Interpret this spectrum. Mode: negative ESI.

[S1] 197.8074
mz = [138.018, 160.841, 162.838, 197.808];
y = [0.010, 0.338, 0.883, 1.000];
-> Reads as inorganic or metal-containing ion. A better scan would help confirm this. (p = 0.77). RT 1.8 min. CE 30.

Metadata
Sample origin: Arabidopsis thaliana
Mass spectrometer: Thermo Q Exactive HF hybrid Orbitrap
This injection: material: plant tissue; method: HILIC amide, negative mode
Data set: Arabidopsis Nit1 knockout metabolomics
